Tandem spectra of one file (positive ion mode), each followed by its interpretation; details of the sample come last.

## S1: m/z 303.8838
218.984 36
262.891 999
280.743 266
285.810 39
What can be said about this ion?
Reads as inorganic or metal-containing ion. Retention time: 1.8 min. Collision energy 35.

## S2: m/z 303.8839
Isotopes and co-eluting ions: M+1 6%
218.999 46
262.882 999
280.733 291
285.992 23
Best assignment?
Reads as inorganic or metal-containing ion. Retention time: 1.9 min. Collision energy 35.

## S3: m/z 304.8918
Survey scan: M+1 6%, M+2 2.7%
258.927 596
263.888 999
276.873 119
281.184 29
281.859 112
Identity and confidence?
Reads as inorganic or metal-containing ion. Retention time: 1.8 min. Collision energy 35.

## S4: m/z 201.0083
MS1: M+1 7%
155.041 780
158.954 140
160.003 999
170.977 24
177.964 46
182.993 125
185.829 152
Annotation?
Reads as inorganic or metal-containing ion. This scan alone may not settle the call. Retention time: 1.9 min. Collision energy 35.

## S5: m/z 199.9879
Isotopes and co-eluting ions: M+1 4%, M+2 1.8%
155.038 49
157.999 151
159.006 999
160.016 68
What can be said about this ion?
Reads as inorganic or metal-containing ion. This scan alone may not settle the call. Retention time: 1.9 min. Collision energy 35.

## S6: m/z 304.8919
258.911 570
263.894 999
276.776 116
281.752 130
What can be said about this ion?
Reads as inorganic or metal-containing ion. Retention time: 1.9 min. Collision energy 35.

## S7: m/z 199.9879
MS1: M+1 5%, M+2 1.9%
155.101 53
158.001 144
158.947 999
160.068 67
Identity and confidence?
Reads as inorganic or metal-containing ion. This scan alone may not settle the call. Retention time: 1.9 min. Collision energy 35.

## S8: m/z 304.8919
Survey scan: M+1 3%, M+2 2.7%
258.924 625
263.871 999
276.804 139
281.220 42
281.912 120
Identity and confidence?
Reads as inorganic or metal-containing ion. Retention time: 1.8 min. Collision energy 35.

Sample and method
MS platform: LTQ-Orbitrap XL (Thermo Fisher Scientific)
Sample: blank or medium control
Study: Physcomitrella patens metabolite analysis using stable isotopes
